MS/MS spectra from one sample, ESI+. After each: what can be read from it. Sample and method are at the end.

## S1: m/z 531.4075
85.101 [24] (C6H13+)
95.086 [10] (C7H11+)
99.116 [11] (C7H15+)
102.127 [16]
105.001 [100] (C3H5O2S+)
123.012 [23] (C3H7O3S+)
273.189 [30] (C15H29O2S+)
291.197 [19]
345.204 [40]
531.413 [18] (C30H59O5S+ (precursor))
Call: Likely CCCCCCCCCCCCOC(=O)CCSCCC(=O)OCCCCCCC(O)CCCCC or a close isomer (C30H58O5S, [M+H]+). Class: Carboxylic acids and derivatives. Eluted at 8.0 min.
Possible structures for C30H58O5S [M+H]+ (probability): CCCCCCCCCCCCOC(=O)CCSCCC(=O)OCCCCCCC(O)CCCCC (0.31); Didodecyl 3,3'-sulphinylbispropionate, CCCCCCCCCCCCOC(=O)CC[S+]([O-])CCC(=O)OCCCCCCCCCCCC (0.24); CCCCCCCCCCCCOC(=O)CCSCC(O)C(=O)OCCCCCCCCCCCC (0.03); none of these (0.42)

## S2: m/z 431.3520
98.984 [21]
137.060 [9] (C8H9O2+)
151.075 [16] (C9H11O2+)
165.055 [13] (C9H9O3+)
165.091 [8] (C10H13O2+)
167.070 [73] (C9H11O3+)
189.090 [7] (C12H13O2+)
193.085 [15] (C11H13O3+)
207.104 [9]
431.353 [100] (C28H47O3+ (precursor))
Call: Best ion formula, uncertain: C28H47O3+. This scan alone may not settle the call. Eluted at 8.0 min.

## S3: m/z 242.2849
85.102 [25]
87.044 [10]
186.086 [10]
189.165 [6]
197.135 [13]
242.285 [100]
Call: Composition C16H36N+; not identified further. Eluted at 8.1 min.

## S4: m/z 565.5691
281.294 [26] (C18H37N2+)
282.279 [76] (C18H36NO+)
283.282 [15]
299.305 [36] (C18H39N2O+)
300.308 [10]
309.327 [45] (C20H41N2+)
310.310 [70] (C20H40NO+)
311.319 [29]
327.336 [36] (C20H43N2O+)
565.569 [100] (C36H73N2O2+ (precursor))
Call: Likely N-[2-(hexadecanoylamino)ethyl]octadecanamide, CCCCCCCCCCCCCCCCCC(=O)NCCNC(=O)CCCCCCCCCCCCCCC or a close isomer (C36H72N2O2, [M+H]+). Eluted at 7.8 min.
Possible structures for C36H72N2O2 [M+H]+ (probability): N-[2-(hexadecanoylamino)ethyl]octadecanamide, CCCCCCCCCCCCCCCCCC(=O)NCCNC(=O)CCCCCCCCCCCCCCC (0.71); none of these (0.29)

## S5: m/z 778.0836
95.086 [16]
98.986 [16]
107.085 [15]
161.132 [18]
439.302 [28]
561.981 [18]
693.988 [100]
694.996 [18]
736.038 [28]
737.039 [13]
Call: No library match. No confident formula. Mass differences fit C3H6 to 736.038. Low-mass fragments fit 161.132 C12H17+, 107.085 C8H11+, 95.086 C7H11+. Eluted at 7.8 min.

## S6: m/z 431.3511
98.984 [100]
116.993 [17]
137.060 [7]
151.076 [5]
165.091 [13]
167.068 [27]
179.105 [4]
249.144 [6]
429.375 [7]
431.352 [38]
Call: Best ion formula, uncertain: C28H47O3+. This scan alone may not settle the call. Much of the strong signal is not assigned to this ion. Eluted at 7.9 min.

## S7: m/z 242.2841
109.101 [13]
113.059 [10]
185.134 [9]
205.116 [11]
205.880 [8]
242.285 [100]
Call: Composition C16H36N+; not identified further. Eluted at 8.1 min.

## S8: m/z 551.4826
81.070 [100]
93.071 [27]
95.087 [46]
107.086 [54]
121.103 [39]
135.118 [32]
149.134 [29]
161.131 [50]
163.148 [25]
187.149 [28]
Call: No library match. No confident formula. Low-mass fragments fit 163.148 C12H19+, 135.118 C10H15+, 107.086 C8H11+, 93.071 C7H9+, 81.070 C6H9+. Eluted at 7.9 min.

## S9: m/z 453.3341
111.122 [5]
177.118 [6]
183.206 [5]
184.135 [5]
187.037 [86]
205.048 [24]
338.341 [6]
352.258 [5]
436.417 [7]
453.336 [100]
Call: Best ion formula, uncertain: C30H45O3+. This scan alone may not settle the call. Much of the strong signal is not assigned to this ion. Eluted at 8.1 min.

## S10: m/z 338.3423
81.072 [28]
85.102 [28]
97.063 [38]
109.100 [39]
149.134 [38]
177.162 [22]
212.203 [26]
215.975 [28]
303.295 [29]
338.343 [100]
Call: A weak lead: FA 22:1 amide, C22H43NO, [M+H]+. Much of the strong signal is not assigned to this ion. Eluted at 8.1 min.

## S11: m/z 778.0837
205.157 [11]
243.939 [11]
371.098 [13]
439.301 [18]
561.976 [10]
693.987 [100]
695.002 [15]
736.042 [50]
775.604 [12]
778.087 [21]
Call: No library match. No confident formula. Eluted at 7.8 min.

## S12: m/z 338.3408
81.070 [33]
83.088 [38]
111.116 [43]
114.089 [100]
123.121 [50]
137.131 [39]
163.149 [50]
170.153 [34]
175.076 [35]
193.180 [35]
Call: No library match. No confident formula. Low-mass fragments fit 111.116 C8H15+, 81.070 C6H9+. Eluted at 8.2 min.

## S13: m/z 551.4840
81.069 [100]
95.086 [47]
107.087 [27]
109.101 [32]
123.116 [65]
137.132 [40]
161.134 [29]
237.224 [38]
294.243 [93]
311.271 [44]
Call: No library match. No confident formula. Low-mass fragments fit 137.132 C10H17+, 123.116 C9H15+, 109.101 C8H13+, 95.086 C7H11+. Eluted at 8.3 min.

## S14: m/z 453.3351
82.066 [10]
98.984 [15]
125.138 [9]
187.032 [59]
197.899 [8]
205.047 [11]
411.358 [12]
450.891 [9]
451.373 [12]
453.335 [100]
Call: Best ion formula, uncertain: C30H45O3+. This scan alone may not settle the call. Much of the strong signal is not assigned to this ion. Eluted at 8.0 min.

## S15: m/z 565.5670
281.293 [14] (C18H37N2+)
282.280 [72] (C18H36NO+)
283.284 [8]
299.308 [29]
309.324 [21] (C20H41N2+)
310.310 [100] (C20H40NO+)
311.310 [22]
327.334 [45]
328.340 [14]
565.569 [61] (C36H73N2O2+ (precursor))
Call: Likely N-[2-(hexadecanoylamino)ethyl]octadecanamide, CCCCCCCCCCCCCCCCCC(=O)NCCNC(=O)CCCCCCCCCCCCCCC or a close isomer (C36H72N2O2, [M+H]+). Class: Fatty Acyls. This scan alone may not settle the call. Eluted at 7.8 min.
Possible structures for C36H72N2O2 [M+H]+ (probability): N-[2-(hexadecanoylamino)ethyl]octadecanamide, CCCCCCCCCCCCCCCCCC(=O)NCCNC(=O)CCCCCCCCCCCCCCC (0.73); none of these (0.27)

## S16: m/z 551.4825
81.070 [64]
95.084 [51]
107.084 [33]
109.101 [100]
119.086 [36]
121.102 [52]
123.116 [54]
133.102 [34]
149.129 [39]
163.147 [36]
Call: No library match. No confident formula. Low-mass fragments fit 133.102 C10H13+, 123.116 C9H15+, 121.102 C9H13+, 119.086 C9H11+, 109.101 C8H13+, 81.070 C6H9+. Eluted at 7.9 min.

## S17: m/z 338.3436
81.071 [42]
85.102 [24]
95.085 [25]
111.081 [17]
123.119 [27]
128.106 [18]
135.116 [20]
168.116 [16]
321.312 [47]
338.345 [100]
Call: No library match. No confident formula. Low-mass fragments fit 135.116 C10H15+, 111.081 C7H11O+, 95.085 C7H11+, 85.102 C6H13+. Eluted at 8.1 min.

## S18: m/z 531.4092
95.088 [10]
97.100 [13]
105.000 [100] (C3H5O2S+)
123.010 [20] (C3H7O3S+)
273.191 [10]
274.188 [12]
345.209 [44] (C18H33O4S+)
363.219 [10] (C18H35O5S+)
513.480 [10]
531.405 [41] (C30H59O5S+ (precursor))
Call: Likely CCCCCCCCCCCCOC(=O)CCSCCC(=O)OCCCCCCC(O)CCCCC or a close isomer (C30H58O5S, [M+H]+). Class: Carboxylic acids and derivatives. Eluted at 8.0 min.
Possible structures for C30H58O5S [M+H]+ (probability): Didodecyl 3,3'-sulphinylbispropionate, CCCCCCCCCCCCOC(=O)CC[S+]([O-])CCC(=O)OCCCCCCCCCCCC (0.21); CCCCCCCCCCCCOC(=O)CCSCCC(=O)OCCCCCCC(O)CCCCC (0.12); none of these (0.67)

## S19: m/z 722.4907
327.077 [14] (C18H16O4P+)
383.143 [10]
439.203 [19] (C26H32O4P+)
495.266 [35] (C30H40O4P+)
496.270 [15]
551.326 [15] (C34H48O4P+)
607.395 [24]
663.455 [100] (C42H64O4P+ (loss of C2H5NO))
664.458 [36]
665.460 [8]
Call: Best ion formula, uncertain: C44H69NO5P+. Eluted at 8.3 min.

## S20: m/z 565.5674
281.294 [29] (C18H37N2+)
282.279 [84] (C18H36NO+)
283.282 [17]
299.306 [39] (C18H39N2O+)
309.326 [19] (C20H41N2+)
310.311 [71] (C20H40NO+)
311.314 [12]
327.338 [46] (C20H43N2O+)
328.339 [11]
565.568 [100] (C36H73N2O2+ (precursor))
Call: Likely N-[2-(hexadecanoylamino)ethyl]octadecanamide, CCCCCCCCCCCCCCCCCC(=O)NCCNC(=O)CCCCCCCCCCCCCCC or a close isomer (C36H72N2O2, [M+H]+). Eluted at 7.8 min.
Possible structures for C36H72N2O2 [M+H]+ (probability): N-[2-(hexadecanoylamino)ethyl]octadecanamide, CCCCCCCCCCCCCCCCCC(=O)NCCNC(=O)CCCCCCCCCCCCCCC (0.71); none of these (0.29)

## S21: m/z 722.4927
251.048 [19]
327.077 [33] (C18H16O4P+)
383.146 [24]
439.204 [41] (C26H32O4P+)
495.265 [89] (C30H40O4P+)
496.268 [29]
551.331 [18] (C34H48O4P+)
607.389 [22] (C38H56O4P+)
663.454 [100] (C42H64O4P+ (loss of C2H5NO))
664.456 [35]
Call: Best ion formula, uncertain: C44H69NO5P+. Eluted at 8.3 min.

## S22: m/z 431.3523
98.984 [20]
137.060 [10] (C8H9O2+)
151.076 [12] (C9H11O2+)
165.055 [9] (C9H9O3+)
167.070 [55] (C9H11O3+)
179.072 [9]
193.090 [7]
207.101 [14] (C12H15O3+)
221.119 [9] (C13H17O3+)
431.353 [100] (C28H47O3+ (precursor))
Call: Best ion formula, uncertain: C28H47O3+. This scan alone may not settle the call. Eluted at 8.0 min.

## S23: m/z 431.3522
98.984 [23]
151.075 [19] (C9H11O2+)
165.054 [9] (C9H9O3+)
165.088 [10]
167.070 [74] (C9H11O3+)
193.086 [8] (C11H13O3+)
207.100 [12] (C12H15O3+)
221.118 [9] (C13H17O3+)
413.344 [6] (C28H45O2+ (loss of H2O))
431.352 [100] (C28H47O3+ (precursor))
Call: Best ion formula, uncertain: C28H47O3+. This scan alone may not settle the call. Eluted at 8.0 min.

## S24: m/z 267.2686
81.069 [21]
83.087 [100]
95.085 [63] (C7H11+)
97.101 [48] (C7H13+)
109.101 [29] (C8H13+)
123.116 [46] (C9H15+)
137.133 [37]
179.177 [18]
249.258 [31] (C18H33+ (loss of H2O))
267.270 [19] (C18H35O+ (precursor))
Call: Best ion formula, uncertain: C18H35O+. This ion alone may not settle the call. Eluted at 8.0 min.

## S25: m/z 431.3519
137.059 [11] (C8H9O2+)
151.075 [18] (C9H11O2+)
165.054 [9] (C9H9O3+)
165.090 [10] (C10H13O2+)
167.070 [69] (C9H11O3+)
168.074 [9]
193.086 [8] (C11H13O3+)
207.100 [11]
413.343 [8] (C28H45O2+ (loss of H2O))
431.352 [100] (C28H47O3+ (precursor))
Call: Best ion formula, uncertain: C28H47O3+. Eluted at 8.1 min.
Possible structures for C28H46O3 [M+H]+ (probability): CC1=C(C)C2=C(CCC(C)(CCCC(C)CCCC(C)CCCC(C)C)O2)C(=O)C1=O (0.11); CC(=CCC1=C(O)C(C)=C(C)C(=O)C1=O)CCCC(C)CCCC(C)CCCC(C)C (0.06); Cc1c(O)cc2c(c1C)OC(C)(CCCC(C)CCCC(C)CCCC(C)C)CC2=O (0.05); Cc1c(O)cc2c(c1C=O)OC(C)(CCCC(C)CCCC(C)CCCC(C)C)CC2 (0.03); none of these (0.75)

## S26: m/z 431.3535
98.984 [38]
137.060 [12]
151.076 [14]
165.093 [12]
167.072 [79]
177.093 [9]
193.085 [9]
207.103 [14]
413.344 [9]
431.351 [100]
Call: Best ion formula, uncertain: C28H47O3+. This scan alone may not settle the call. Eluted at 8.0 min.

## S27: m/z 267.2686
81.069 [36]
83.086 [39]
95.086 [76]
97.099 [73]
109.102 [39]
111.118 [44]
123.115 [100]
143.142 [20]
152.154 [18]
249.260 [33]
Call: Composition C18H35O+; not identified further. This scan alone may not settle the call. Eluted at 8.0 min.

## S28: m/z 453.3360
98.981 [15]
121.102 [9]
123.118 [10] (C9H15+)
133.086 [13]
153.066 [11]
187.039 [88] (C11H7O3+)
188.027 [15]
205.049 [29]
436.426 [14]
453.336 [100] (C30H45O3+ (precursor))
Call: Best ion formula, uncertain: C30H45O3+. Eluted at 8.0 min.

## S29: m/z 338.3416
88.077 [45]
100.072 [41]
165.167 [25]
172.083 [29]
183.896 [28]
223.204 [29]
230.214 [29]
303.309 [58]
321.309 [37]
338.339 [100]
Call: Composition C22H44NO+; not identified further. This scan alone may not settle the call. Eluted at 8.1 min.

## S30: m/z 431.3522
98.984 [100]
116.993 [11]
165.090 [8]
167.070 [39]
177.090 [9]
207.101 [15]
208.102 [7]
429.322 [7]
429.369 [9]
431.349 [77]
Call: Best ion formula, uncertain: C28H47O3+. Eluted at 7.9 min.

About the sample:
Acquired on: maXis
Study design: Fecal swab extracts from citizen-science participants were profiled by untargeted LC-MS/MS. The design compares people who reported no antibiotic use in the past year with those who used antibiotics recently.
Method: RP C18 LC-MS/MS positive, maXis qTOF
Run type: blank
Project: AMG 500 antibiotics 09222016
Keywords: Fecal, American Gut, antibiotic
MassIVE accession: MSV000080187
